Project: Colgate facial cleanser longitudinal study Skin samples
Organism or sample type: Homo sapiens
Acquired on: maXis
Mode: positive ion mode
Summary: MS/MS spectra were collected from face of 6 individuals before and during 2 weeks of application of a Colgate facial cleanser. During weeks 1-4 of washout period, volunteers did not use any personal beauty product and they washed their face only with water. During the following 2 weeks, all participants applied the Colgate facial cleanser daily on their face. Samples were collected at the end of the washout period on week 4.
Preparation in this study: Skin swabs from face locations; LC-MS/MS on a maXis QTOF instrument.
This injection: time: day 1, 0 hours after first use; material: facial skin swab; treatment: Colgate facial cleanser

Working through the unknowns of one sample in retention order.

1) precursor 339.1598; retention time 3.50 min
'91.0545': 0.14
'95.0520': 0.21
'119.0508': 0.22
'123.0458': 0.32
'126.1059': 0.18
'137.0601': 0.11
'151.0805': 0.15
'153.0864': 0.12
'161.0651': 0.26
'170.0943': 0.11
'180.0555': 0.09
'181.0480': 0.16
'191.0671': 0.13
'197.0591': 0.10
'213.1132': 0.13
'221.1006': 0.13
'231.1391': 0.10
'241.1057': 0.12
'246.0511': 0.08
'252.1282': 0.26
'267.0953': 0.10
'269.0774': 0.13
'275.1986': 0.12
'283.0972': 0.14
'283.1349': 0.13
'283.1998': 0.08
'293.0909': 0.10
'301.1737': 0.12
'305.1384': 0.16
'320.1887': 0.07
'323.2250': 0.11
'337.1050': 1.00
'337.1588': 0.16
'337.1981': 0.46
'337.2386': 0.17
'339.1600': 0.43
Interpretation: Neutral losses: C4H8 to 283.0972. By mass alone: 91.0545 C7H7+.

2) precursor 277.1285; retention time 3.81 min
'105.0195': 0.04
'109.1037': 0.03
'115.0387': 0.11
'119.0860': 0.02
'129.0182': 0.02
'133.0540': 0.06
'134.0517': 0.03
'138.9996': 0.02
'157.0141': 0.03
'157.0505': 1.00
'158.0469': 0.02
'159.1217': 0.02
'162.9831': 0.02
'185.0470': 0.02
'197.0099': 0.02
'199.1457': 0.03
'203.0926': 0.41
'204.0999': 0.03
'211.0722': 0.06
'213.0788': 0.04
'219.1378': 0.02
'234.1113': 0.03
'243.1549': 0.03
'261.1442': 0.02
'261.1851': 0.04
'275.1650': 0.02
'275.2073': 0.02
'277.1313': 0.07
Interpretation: [M+H]+ of C12H20O7; a weak lead is Triethyl citrate, CCOC(=O)CC(O)(CC(=O)OCC)C(=O)OCC or something close to it. Another ion of the same compound would help confirm this. (p = 0.52).
Peak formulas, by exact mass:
115.0387: C5H7O3+
157.0505: C7H9O4+
203.0926: C9H15O5+ (loss of C3H6O2)
277.1313: C12H21O7+ (precursor)

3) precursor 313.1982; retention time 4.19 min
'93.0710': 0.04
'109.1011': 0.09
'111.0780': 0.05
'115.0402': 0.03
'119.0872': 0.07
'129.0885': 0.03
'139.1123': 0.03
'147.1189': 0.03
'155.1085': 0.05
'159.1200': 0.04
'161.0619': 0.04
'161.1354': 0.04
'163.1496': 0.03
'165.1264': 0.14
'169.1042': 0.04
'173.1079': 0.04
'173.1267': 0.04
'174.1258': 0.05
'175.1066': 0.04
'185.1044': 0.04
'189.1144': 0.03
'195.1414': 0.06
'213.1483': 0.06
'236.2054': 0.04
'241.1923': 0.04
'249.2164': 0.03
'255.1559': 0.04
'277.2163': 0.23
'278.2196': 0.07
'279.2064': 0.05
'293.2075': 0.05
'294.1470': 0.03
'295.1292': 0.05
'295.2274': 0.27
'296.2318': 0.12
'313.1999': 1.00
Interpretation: By mass alone: 109.1011 C8H13+.

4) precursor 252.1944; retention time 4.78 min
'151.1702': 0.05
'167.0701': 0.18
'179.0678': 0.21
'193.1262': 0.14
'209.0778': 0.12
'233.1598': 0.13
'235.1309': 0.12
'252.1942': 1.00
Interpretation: Ion formula probably C13H27NNaO2+. Another ion of the same compound would help confirm this.

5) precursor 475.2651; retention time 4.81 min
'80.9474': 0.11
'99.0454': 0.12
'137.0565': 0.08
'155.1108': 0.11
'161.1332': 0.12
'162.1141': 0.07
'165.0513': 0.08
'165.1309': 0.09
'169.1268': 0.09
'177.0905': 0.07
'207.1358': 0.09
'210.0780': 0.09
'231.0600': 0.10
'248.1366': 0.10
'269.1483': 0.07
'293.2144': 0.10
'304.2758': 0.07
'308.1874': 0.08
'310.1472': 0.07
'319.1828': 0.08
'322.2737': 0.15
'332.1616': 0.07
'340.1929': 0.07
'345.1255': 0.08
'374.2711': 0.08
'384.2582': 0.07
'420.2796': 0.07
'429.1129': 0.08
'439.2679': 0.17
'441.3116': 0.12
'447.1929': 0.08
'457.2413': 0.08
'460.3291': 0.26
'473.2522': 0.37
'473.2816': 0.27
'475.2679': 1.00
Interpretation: By mass alone: 161.1332 C12H17+.

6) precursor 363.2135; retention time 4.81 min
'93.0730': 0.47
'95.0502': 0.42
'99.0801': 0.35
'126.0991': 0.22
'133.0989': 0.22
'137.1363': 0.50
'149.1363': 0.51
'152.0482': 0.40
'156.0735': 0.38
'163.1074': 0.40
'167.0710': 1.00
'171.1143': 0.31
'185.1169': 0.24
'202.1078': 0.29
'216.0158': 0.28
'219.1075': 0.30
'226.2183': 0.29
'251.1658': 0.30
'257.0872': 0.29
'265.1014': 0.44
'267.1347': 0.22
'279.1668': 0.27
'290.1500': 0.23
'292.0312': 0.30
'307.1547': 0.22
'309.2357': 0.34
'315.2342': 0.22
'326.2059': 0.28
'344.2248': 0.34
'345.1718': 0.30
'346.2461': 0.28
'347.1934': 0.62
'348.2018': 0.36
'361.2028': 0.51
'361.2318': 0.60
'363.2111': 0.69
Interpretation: By mass alone: 167.0710 C9H11O3+, 163.1074 C6H15N2O3+.

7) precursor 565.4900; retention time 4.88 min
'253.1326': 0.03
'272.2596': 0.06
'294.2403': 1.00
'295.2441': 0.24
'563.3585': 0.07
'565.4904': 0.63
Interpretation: Ion formula probably C32H66N2NaO4+. Another ion of the same compound would help confirm this. (p = 0.81).
Peak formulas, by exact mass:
272.2596: C16H34NO2+
294.2403: C16H33NNaO2+
565.4904: C32H66N2NaO4+ (precursor)

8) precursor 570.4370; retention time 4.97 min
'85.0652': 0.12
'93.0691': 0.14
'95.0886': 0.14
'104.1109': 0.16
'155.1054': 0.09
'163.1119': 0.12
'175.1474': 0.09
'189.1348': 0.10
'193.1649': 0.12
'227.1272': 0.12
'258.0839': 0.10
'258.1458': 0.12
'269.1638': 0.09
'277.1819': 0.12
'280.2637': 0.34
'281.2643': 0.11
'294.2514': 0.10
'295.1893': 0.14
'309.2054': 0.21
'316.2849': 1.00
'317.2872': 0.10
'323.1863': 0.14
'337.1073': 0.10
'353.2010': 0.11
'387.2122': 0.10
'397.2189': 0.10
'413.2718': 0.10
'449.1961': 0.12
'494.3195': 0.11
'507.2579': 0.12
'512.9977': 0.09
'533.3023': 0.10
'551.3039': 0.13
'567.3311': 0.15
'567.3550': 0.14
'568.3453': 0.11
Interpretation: Ranked ion formulas (unconfirmed): C32H60NO7+, score 0.44. By mass alone: 163.1119 C11H15O+, 85.0652 C5H9O+.

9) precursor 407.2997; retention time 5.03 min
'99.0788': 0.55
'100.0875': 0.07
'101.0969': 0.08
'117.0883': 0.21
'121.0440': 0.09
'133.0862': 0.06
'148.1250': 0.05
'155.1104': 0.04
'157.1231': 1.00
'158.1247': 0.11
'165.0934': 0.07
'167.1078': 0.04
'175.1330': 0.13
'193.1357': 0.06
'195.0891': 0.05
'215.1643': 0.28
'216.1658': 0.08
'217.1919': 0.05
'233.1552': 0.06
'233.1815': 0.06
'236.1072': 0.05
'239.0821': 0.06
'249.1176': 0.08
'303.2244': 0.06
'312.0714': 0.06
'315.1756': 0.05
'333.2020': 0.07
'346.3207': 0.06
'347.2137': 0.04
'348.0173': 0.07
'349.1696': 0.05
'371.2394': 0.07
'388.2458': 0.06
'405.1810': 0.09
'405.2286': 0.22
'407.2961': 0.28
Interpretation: Ion formula probably C21H43O7+. (p = 0.58).
Peak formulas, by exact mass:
101.0969: C6H13O+
133.0862: C6H13O3+
157.1231: C9H17O2+
167.1078: C10H15O2+
175.1330: C9H19O3+
215.1643: C12H23O3+
407.2961: C21H43O7+ (precursor)
Possible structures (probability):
21% PPG (7), CC(O)COC(C)COC(C)COC(C)COC(C)COC(C)COC(C)CO as [M+H-H2O]+
9% C=CCOCC(C)OCC(C)OCC(C)OCC(C)OCC(C)OCC(C)O as [M+H]+
70% other

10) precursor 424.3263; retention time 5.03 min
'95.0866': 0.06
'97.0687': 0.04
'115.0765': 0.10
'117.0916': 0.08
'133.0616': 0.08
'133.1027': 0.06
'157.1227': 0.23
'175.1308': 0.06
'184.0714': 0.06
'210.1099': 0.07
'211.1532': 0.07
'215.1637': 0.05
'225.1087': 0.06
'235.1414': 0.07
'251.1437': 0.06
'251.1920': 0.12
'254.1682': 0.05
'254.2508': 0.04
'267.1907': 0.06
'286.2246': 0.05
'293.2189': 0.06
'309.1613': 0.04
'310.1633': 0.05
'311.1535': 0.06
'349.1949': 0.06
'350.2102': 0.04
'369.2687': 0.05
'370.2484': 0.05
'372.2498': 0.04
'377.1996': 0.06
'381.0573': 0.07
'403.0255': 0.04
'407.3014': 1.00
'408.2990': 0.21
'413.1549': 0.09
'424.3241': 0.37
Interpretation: Ranked ion formulas (unconfirmed): C21H46NO7+, score 0.55. If right, neutral C21H42O7, [M+NH4]+. Under C21H46NO7+: main product ions: 407.3014 C21H43O7+, 215.1637 C12H23O3+, 157.1227 C9H17O2+, 117.0916 C6H13O2+. Neutral losses: NH3 to 407.3014.

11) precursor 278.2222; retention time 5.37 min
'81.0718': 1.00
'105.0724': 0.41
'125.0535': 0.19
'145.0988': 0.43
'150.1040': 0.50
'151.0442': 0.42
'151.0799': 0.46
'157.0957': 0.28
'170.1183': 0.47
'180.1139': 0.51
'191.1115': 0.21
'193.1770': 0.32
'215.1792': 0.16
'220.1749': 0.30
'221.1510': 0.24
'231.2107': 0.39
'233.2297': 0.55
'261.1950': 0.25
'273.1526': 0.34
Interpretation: Neutral losses: NH3 to 261.1950.

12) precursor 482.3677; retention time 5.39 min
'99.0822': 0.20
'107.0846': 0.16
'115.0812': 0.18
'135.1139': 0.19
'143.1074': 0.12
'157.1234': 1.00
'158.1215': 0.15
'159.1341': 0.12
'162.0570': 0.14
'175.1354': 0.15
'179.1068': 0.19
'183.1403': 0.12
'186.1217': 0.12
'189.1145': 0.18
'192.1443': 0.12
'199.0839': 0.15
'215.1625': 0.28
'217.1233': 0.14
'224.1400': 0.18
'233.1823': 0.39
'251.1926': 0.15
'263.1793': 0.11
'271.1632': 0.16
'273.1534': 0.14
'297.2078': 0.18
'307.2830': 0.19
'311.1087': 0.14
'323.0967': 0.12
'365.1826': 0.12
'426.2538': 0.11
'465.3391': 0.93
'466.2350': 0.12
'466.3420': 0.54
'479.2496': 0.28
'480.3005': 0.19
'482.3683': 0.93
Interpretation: By mass alone: 143.1074 C8H15O2+.

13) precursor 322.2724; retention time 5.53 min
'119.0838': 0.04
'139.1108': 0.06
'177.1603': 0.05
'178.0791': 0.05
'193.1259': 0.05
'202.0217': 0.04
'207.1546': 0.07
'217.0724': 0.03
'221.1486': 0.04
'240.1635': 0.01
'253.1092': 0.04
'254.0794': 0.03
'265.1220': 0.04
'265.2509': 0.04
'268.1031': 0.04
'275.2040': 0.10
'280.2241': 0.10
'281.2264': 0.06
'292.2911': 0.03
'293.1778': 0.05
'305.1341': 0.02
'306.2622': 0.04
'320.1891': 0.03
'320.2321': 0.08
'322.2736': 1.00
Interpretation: Ion formula probably C20H36NO2+. This scan alone may not settle the call.

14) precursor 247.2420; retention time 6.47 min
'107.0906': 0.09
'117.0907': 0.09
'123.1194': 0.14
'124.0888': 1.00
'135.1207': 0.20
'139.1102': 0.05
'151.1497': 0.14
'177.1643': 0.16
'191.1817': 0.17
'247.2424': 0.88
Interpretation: The ion is C18H31+. Another ion of the same compound would help confirm this. Much of the strong signal is not assigned to this ion.

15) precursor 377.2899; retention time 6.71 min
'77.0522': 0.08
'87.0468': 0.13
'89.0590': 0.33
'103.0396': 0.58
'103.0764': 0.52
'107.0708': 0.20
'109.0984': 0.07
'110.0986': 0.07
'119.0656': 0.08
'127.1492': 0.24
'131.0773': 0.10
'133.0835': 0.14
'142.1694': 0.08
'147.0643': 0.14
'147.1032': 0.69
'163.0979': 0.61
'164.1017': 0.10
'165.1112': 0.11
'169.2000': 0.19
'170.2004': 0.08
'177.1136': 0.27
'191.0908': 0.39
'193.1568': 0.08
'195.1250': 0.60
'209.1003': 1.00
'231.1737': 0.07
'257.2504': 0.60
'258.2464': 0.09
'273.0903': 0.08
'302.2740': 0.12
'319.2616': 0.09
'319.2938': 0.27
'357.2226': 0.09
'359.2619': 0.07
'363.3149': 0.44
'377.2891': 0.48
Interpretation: Ion formula probably C20H41O6+.

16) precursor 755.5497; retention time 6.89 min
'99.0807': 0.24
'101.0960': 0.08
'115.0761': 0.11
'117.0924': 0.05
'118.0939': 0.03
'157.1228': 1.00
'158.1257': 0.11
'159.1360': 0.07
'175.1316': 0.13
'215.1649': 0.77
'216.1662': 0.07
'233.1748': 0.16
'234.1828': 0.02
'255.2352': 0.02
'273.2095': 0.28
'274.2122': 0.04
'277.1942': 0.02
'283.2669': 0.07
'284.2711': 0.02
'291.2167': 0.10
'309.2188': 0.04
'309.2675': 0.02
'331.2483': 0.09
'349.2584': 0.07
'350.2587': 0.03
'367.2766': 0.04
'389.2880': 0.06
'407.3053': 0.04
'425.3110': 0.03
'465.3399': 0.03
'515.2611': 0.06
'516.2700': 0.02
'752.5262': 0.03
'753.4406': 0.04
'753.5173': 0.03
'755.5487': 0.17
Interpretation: By mass alone: 157.1228 C9H17O2+, 115.0761 C6H11O2+, 101.0960 C6H13O+, 99.0807 C6H11O+.
